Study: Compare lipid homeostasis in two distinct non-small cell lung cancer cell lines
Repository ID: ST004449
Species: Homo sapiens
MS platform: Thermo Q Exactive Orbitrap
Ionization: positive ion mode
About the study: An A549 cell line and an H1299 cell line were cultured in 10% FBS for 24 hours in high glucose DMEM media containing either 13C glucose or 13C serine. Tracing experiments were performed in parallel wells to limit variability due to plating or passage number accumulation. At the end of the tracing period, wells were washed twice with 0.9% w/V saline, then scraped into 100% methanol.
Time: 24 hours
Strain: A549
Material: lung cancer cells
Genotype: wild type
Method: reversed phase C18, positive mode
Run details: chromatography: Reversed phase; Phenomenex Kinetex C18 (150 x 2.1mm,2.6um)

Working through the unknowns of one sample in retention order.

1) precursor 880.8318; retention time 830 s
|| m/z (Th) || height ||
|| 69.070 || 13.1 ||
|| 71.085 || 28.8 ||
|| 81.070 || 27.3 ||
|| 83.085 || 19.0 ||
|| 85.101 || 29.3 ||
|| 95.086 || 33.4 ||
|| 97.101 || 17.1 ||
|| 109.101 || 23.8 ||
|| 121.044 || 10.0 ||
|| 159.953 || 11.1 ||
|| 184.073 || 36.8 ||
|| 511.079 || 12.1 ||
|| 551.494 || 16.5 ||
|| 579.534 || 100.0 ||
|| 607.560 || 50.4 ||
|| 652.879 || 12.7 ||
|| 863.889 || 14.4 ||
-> Fragments with one fitting formula: 109.101 C8H13+, 97.101 C7H13+, 95.086 C7H11+, 85.101 C6H13+, 83.085 C6H11+, 81.070 C6H9+, 71.085 C5H11+, 69.070 C5H9+. No formula scored well. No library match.

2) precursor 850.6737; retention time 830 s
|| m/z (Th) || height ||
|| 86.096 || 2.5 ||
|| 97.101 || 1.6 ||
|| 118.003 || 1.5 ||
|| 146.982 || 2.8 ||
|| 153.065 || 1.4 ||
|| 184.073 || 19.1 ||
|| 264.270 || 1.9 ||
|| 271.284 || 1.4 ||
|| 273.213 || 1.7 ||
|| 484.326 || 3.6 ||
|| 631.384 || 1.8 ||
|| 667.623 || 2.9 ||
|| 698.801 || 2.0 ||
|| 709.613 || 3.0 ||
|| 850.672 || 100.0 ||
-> Fragments with one fitting formula: 97.101 C7H13+, 86.096 C5H12N+. No formula scored well. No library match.

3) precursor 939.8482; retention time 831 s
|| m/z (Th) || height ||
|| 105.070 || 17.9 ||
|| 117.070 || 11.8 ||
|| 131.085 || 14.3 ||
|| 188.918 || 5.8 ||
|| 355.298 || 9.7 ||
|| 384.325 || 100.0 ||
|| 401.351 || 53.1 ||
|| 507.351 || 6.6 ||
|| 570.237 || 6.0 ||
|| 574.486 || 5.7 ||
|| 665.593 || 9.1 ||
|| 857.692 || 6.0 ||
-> Fragments with one fitting formula: 131.085 C10H11+, 117.070 C9H9+, 105.070 C8H9+. No formula scored well. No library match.

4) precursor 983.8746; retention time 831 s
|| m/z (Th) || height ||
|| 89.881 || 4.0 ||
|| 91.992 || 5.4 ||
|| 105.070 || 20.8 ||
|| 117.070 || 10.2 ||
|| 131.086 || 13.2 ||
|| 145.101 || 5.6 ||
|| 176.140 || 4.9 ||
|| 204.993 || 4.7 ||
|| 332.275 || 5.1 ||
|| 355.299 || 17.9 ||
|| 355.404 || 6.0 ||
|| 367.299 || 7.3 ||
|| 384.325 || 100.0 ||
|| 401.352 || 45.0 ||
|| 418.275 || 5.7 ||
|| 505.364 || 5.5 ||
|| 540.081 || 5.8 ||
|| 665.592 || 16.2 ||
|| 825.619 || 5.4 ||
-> Fragments with one fitting formula: 145.101 C11H13+, 131.086 C10H11+, 117.070 C9H9+, 105.070 C8H9+. No formula scored well. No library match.

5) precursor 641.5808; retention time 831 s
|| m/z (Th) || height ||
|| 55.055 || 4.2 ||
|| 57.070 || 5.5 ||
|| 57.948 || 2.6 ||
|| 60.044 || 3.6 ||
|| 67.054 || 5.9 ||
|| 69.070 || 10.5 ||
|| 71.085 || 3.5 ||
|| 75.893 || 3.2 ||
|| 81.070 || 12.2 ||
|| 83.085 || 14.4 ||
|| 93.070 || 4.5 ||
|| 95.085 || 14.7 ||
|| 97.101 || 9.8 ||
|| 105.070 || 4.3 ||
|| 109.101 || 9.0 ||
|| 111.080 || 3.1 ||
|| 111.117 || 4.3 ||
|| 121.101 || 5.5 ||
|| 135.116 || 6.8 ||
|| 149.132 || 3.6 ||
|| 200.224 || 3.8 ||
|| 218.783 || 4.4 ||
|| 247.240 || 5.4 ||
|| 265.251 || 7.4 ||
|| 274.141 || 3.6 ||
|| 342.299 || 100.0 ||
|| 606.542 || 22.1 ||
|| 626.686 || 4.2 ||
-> Precursor loses H2O + NH3 to 606.542. Fragments with one fitting formula: 135.116 C10H15+, 121.101 C9H13+, 109.101 C8H13+, 97.101 C7H13+, 95.085 C7H11+, 83.085 C6H11+, 81.070 C6H9+, 69.070 C5H9+, 67.054 C5H7+, 57.070 C4H9+. Tentative formulas, best first: C38H77N2O5+ 0.18. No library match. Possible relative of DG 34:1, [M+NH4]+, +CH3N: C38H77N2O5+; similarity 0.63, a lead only.

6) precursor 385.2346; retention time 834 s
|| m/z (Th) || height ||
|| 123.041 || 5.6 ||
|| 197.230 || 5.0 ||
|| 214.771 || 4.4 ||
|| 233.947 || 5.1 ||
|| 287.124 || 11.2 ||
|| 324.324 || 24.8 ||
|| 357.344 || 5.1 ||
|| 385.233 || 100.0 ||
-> Ion formula probably C22H34NaO4+.

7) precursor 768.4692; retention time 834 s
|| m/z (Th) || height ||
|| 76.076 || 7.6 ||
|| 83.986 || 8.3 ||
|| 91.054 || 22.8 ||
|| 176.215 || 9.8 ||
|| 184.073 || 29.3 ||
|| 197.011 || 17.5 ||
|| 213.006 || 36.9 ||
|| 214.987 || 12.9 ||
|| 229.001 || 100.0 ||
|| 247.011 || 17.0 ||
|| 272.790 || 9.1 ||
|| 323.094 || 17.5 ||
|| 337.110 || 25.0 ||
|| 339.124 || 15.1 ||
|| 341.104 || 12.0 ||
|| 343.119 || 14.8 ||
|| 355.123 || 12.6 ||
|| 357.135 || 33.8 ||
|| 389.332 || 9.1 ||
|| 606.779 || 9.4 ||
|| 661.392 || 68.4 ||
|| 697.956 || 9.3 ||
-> Fragments with one fitting formula: 91.054 C7H7+, 76.076 C3H10NO+. Commonly read as 91.054 (benzyl or tropylium), though other structures fit. No formula scored well. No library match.

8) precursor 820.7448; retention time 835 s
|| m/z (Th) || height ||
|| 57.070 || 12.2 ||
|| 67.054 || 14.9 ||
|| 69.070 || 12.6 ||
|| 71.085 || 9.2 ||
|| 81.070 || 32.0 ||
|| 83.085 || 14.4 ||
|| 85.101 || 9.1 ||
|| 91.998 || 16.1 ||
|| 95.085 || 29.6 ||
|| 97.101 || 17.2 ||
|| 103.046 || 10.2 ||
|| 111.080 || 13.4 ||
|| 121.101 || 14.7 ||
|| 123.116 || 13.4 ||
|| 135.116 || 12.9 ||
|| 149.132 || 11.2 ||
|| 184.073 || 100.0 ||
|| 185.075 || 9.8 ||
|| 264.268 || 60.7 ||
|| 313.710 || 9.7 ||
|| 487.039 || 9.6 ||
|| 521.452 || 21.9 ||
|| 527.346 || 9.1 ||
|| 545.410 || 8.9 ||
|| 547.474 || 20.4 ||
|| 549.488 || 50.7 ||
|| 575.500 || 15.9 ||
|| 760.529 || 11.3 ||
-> Fragments with one fitting formula: 149.132 C11H17+, 135.116 C10H15+, 123.116 C9H15+, 121.101 C9H13+, 111.080 C7H11O+, 97.101 C7H13+, 95.085 C7H11+, 85.101 C6H13+, 83.085 C6H11+, 81.070 C6H9+, 71.085 C5H11+, 69.070 C5H9+, 67.054 C5H7+, 57.070 C4H9+. No formula scored well. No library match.
